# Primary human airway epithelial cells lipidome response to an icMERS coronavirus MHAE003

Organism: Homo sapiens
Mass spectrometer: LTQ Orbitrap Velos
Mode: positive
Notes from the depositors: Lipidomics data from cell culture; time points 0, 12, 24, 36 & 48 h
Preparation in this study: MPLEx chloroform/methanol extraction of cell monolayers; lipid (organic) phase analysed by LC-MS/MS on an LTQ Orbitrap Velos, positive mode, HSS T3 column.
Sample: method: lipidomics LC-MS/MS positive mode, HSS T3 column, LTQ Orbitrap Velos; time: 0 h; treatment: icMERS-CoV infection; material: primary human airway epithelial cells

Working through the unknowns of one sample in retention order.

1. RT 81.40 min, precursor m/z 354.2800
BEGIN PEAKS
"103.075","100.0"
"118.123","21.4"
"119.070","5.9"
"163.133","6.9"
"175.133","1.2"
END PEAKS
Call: Low-mass fragments fit 163.133 C8H19O3+, 119.070 C5H11O3+, 118.123 C6H16NO+.

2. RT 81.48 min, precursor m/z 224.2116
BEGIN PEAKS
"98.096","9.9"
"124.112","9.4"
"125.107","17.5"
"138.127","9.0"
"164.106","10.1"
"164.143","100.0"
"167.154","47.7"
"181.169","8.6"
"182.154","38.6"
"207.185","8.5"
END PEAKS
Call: Likely formula C13H25N3 ([M+H]+, ion C13H26N3+). Confidence 0.87.
Structure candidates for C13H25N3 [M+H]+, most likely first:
  CC(C)C1N2CC3(C)CN1CC(C)(C2)C3N: 0.11
  not listed: 0.89
Fragment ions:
  m/z 207.185 C13H23N2+ (NH3 lost)
  m/z 181.169 C11H21N2+ (C2H5N lost)
  m/z 167.154 C10H19N2+ (C3H7N lost)
  m/z 164.143 C11H18N+ (C2H8N2 lost)
  m/z 138.127 C9H16N+ (C4H10N2 lost)
  m/z 125.107 C7H13N2+ (C6H13N lost)
  m/z 124.112 C8H14N+
  m/z 98.096 C6H12N+

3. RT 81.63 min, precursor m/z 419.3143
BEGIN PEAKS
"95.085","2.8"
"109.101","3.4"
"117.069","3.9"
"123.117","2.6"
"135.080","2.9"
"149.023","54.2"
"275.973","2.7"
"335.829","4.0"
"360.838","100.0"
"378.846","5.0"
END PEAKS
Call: Likely formula C26H42O4 ([M+H]+, ion C26H43O4+). Some main peaks are unassigned, so the spectrum may be mixed.

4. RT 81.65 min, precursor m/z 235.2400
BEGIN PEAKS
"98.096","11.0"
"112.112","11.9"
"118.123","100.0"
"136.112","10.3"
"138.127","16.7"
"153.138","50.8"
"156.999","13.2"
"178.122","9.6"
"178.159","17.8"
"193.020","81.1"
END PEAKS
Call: Possibly a dimer of the ion at 118.123.

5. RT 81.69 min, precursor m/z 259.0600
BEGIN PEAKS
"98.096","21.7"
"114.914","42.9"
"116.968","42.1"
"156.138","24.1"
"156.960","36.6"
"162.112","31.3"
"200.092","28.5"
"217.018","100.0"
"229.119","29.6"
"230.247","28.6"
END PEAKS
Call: Low-mass fragments fit 98.096 C6H12N+.

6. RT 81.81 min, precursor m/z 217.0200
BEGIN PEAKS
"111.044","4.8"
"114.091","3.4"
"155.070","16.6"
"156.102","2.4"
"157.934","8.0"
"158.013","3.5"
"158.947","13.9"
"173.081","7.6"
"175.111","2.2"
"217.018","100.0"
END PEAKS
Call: Unassigned.

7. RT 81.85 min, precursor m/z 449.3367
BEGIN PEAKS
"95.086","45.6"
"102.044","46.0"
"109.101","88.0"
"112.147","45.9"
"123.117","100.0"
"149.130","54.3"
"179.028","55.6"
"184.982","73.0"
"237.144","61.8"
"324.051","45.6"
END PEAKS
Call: Tentative composition C26H45N2O4+.

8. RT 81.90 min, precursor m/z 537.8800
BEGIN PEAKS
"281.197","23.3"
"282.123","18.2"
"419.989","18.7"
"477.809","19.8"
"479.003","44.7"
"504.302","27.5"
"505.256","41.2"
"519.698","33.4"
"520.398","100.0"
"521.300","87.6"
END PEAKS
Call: Reads as inorganic or metal-containing ion. This scan alone may not settle the call. Confidence 0.78.

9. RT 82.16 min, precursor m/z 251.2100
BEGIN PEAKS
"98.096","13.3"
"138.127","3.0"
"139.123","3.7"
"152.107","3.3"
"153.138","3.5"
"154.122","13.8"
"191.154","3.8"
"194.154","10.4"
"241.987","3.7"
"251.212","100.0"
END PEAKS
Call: Formula candidates: C15H27N2O+ 0.71. The first would be C15H26N2O as [M+H]+. Assuming C15H27N2O+: fragment formulas: 194.154 C12H20NO+, 191.154 C12H19N2+, 154.122 C9H16NO+, 153.138 C9H17N2+, 152.107 C9H14NO+, 139.123 C8H15N2+, 138.127 C9H16N+, 98.096 C6H12N+.

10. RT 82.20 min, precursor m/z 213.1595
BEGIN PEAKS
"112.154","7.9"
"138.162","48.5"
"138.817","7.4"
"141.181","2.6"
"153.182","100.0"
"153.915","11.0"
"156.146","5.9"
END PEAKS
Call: Ion formula C11H21N2O2+; adduct and structure open. This scan alone may not settle the call. Some main peaks are unassigned, so the spectrum may be mixed.

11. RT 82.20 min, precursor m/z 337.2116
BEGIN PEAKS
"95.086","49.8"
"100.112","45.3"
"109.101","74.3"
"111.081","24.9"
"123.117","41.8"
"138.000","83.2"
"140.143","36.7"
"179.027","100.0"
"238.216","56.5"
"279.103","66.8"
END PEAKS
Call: Low-mass fragments fit 140.143 C9H18N+, 123.117 C9H15+, 109.101 C8H13+, 100.112 C6H14N+, 95.086 C7H11+.

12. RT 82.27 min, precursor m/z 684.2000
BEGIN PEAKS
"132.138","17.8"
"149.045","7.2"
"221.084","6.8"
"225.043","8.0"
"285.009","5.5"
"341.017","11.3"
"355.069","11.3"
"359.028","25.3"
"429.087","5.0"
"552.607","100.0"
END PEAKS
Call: Reads as siloxane background ion. Confidence 0.95.

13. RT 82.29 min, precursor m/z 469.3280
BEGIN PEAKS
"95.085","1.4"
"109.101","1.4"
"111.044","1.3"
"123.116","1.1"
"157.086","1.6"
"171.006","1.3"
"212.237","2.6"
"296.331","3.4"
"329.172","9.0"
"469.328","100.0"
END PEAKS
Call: Tentative composition C28H46NaO4+. Class: Benzene and substituted derivatives. Confidence 0.68.
Fragment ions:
  m/z 469.328 C28H46NaO4+ (precursor)
  m/z 329.172 C18H26NaO4+
  m/z 157.086 C8H13O3+
  m/z 123.116 C9H15+
  m/z 111.044 C6H7O2+
  m/z 109.101 C8H13+
  m/z 95.085 C7H11+

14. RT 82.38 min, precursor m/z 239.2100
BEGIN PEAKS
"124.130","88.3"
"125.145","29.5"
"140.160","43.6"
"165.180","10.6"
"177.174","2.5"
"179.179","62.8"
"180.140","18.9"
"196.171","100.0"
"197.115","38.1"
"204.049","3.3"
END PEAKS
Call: Ion formula C14H27N2O+; adduct and structure open. This scan alone may not settle the call. Some main peaks are unassigned, so the spectrum may be mixed.

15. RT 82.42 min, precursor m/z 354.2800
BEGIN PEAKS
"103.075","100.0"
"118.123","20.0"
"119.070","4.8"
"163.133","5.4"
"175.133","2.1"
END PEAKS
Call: Low-mass fragments fit 163.133 C8H19O3+, 118.123 C6H16NO+.
